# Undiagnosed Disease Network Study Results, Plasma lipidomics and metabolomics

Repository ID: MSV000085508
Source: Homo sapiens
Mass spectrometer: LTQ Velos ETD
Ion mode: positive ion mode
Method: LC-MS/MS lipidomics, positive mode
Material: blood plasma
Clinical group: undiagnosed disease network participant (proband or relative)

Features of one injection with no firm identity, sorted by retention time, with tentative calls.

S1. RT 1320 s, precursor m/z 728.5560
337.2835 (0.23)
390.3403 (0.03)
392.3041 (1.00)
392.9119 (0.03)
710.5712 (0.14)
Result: Tentative composition C41H79NO7P+. A better scan would help confirm this.

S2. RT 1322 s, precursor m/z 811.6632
184.0988 (1.00) [C12H12N2+•]
185.0144 (0.06)
627.6445 (0.02)
628.5844 (0.11)
629.5944 (0.03)
751.8177 (0.09)
752.6146 (0.70) [C44H85N2O5P+•]
753.5308 (0.19)
793.7108 (0.15)
794.7020 (0.10)
Result: Tentatively the lipid SM 42:3;O2 (C47H91N2O6P, [M+H]+). A better scan would help confirm this.

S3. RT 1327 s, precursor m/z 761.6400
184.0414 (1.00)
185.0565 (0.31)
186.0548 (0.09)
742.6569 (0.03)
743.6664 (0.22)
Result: Tentative composition C43H88N2O6P+. The selected precursor is its M+2 isotope peak.

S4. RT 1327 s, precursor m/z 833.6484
146.9818 (0.11) [C2H5NaO4P+]
610.5923 (0.03)
628.6031 (0.02)
650.5845 (1.00)
774.5774 (0.26) [C44H82NNaO6P+]
Result: C47H91N2NaO6P+; most likely C47H91N2O6P as [M+Na]+. No structure assigned.

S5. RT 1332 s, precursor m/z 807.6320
146.9816 (0.11) [C2H5NaO4P+]
584.5768 (0.03)
602.5870 (0.02)
624.5684 (1.00)
748.5612 (0.39) [C42H80NNaO6P+]
807.6340 (0.04) [precursor]
Result: Tentatively the lipid SM 40:2;O2 (C45H89N2O6P, [M+Na]+).

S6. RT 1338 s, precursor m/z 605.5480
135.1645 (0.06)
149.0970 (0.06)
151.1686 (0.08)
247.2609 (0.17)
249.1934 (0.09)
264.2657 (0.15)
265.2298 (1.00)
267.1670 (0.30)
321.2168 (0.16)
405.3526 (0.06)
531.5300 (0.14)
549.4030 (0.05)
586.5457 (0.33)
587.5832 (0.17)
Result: Composition C39H73O4+; not identified further. A better scan would help confirm this.

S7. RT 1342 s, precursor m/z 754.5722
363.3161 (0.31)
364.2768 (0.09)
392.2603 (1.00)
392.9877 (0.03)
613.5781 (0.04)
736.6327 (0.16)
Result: Tentative composition C43H81NO7P+. A better scan would help confirm this.

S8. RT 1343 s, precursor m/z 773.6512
184.0151 (1.00) [C7H7NO3P+]
631.6169 (0.04)
632.5533 (0.25)
755.6318 (0.18)
Result: Probably PE-Cer 42:1;O2, C44H89N2O6P, as [M+H]+. A better scan would help confirm this.

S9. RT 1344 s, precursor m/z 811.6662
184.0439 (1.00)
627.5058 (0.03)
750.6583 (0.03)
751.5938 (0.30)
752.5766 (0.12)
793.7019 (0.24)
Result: C47H92N2O6P+; most likely C47H91N2O6P as [M+H]+. No structure assigned. Likely class: Sphingolipids. A better scan would help confirm this.

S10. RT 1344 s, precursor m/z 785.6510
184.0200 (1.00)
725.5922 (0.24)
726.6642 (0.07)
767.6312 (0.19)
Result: Tentative composition C45H90N2O6P+.

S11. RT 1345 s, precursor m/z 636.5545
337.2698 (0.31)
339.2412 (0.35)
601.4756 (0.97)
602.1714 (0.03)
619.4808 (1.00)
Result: Tentative composition C39H74NO5+. A better scan would help confirm this. Some main peaks are unassigned, so the spectrum may be mixed.

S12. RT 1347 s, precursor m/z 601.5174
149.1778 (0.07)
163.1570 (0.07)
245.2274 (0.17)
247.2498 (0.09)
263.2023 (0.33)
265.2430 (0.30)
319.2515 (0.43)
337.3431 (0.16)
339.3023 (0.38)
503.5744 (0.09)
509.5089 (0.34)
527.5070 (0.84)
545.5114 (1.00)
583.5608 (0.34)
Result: Tentative composition C39H69O4+.

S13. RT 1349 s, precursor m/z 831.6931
184.0284 (1.00) [C8H9O3P+•]
813.6489 (0.09)
Result: Probably SM 42:1;O3, C47H95N2O7P, as [M+H]+. A better scan would help confirm this.

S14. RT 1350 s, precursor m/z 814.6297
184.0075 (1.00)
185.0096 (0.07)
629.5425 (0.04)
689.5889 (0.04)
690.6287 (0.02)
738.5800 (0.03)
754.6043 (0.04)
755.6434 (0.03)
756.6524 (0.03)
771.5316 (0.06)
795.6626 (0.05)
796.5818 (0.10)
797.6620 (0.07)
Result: Tentative composition C46H89NO8P+.

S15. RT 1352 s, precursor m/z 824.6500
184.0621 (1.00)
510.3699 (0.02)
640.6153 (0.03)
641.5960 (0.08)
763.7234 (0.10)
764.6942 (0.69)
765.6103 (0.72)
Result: Composition C48H91NO7P+; not identified further. A better scan would help confirm this.
